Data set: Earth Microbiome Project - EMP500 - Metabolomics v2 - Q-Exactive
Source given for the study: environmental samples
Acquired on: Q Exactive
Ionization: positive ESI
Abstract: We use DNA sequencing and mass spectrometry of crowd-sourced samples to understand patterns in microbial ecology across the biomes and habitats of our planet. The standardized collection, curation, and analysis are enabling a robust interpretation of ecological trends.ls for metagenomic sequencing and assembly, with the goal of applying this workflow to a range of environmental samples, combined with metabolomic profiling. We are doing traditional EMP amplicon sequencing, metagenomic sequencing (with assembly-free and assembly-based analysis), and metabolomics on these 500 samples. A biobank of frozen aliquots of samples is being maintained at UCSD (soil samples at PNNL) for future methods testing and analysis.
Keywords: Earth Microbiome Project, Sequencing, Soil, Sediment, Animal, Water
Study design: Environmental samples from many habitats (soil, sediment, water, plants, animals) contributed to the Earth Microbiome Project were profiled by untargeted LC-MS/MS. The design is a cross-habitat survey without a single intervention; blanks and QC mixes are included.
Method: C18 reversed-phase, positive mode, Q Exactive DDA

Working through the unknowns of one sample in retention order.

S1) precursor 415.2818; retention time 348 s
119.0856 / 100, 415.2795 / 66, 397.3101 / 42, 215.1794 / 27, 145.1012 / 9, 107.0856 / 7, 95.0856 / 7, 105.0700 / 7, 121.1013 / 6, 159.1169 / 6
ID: Small ions: 145.1012 C11H13+, 119.0856 C9H11+, 107.0856 C8H11+, 105.0700 C8H9+, 95.0856 C7H11+.

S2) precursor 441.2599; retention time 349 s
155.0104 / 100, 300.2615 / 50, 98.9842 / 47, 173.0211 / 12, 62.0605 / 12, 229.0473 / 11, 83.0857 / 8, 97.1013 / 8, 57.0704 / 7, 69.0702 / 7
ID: Tentatively the lipid LPG O-14:1 (C20H41O8P, [M+H]+).

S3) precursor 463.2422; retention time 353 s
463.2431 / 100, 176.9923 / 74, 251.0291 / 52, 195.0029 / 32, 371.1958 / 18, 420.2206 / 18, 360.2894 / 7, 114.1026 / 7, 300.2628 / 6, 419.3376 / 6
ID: Tentatively the lipid LPG O-14:1 (C20H41O8P, [M+Na]+).

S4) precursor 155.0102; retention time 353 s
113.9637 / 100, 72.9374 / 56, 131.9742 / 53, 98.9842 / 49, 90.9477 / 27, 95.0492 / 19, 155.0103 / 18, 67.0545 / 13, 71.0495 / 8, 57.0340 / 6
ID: Composition C3H8O5P+; not identified further. Much of the strong signal is not assigned to this ion.

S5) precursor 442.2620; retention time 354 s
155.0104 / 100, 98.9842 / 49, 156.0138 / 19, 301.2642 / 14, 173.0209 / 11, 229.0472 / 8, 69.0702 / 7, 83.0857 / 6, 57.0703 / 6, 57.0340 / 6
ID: Small ions: 83.0857 C6H11+, 69.0702 C5H9+, 57.0703 C4H9+, 57.0340 C3H5O+.

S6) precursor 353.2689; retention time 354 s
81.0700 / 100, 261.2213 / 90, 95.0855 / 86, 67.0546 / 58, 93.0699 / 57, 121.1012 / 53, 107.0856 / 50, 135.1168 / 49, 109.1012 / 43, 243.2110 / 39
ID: Tentatively the lipid MG 18:3 (C21H36O4, [M+H]+).

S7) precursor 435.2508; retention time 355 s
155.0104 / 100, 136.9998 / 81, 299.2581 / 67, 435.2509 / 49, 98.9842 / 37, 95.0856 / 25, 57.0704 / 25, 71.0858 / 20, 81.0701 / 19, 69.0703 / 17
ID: Tentatively the lipid LPG 15:0 (C21H43O9P, [M+H-2H2O]+).

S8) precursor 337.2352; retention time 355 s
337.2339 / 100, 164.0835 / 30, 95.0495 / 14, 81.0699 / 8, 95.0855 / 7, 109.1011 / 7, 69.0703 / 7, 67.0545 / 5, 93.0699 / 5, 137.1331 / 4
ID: Likely formula C18H34O4 ([M+Na]+, ion C18H34NaO4+). This scan alone may not settle the call.

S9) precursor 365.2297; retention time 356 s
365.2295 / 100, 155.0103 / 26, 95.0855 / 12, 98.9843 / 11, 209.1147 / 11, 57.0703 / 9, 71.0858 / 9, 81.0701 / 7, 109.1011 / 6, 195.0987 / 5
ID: Ion formula probably C19H34NaO5+.

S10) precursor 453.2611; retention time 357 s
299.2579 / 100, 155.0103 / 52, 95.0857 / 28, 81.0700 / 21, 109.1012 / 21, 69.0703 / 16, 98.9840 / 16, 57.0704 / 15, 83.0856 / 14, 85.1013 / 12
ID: Ion formula probably C21H42O8P+. Class: Glycerophospholipids.

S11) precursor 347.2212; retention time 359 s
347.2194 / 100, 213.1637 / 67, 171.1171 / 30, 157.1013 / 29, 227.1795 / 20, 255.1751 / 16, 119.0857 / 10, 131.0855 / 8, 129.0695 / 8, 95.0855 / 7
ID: Small ions: 171.1171 C13H15+, 157.1013 C12H13+, 131.0855 C10H11+, 129.0695 C10H9+, 119.0857 C9H11+. Formula candidates: C21H31O4+, score 0.79. If right, neutral C21H30O4, [M+H]+.

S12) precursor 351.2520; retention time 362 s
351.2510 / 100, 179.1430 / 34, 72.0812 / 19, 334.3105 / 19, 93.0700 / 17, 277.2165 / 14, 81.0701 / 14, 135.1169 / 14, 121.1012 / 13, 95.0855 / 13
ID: Small ions: 135.1169 C10H15+, 95.0855 C7H11+, 93.0700 C7H9+, 81.0701 C6H9+, 72.0812 C4H10N+.

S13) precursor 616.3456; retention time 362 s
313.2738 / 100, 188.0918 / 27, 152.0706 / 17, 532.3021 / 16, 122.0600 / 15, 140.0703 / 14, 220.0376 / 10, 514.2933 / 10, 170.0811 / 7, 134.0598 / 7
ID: Likely formula C27H54NO12P ([M+H]+, ion C27H55NO12P+).
Ranked candidates for C27H54NO12P [M+H]+: CCCCCCCCCCCCCCCC(=O)OCC(O)COP(=O)(O)OCCNCC1(O)OCC(O)C(O)C1O 0.41; CCCCCCCCCCCCCCCC(=O)OC(CO)COP(=O)(O)OCCNCC1(O)OCC(O)C(O)C1O 0.13; other 0.46

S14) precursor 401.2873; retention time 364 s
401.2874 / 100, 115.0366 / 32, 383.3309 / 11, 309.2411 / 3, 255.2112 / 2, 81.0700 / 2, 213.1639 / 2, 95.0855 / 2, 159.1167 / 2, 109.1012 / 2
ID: Likely formula C20H42O6 ([M+Na]+, ion C20H42NaO6+). This scan alone may not settle the call.

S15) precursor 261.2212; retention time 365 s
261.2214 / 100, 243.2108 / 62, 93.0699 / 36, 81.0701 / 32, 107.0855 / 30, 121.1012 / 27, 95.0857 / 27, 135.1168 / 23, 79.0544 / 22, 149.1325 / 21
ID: Mass differences fit H2O to 243.2108. Tentatively the lipid FA 18:3 (C18H30O2, [M+H-H2O]+).
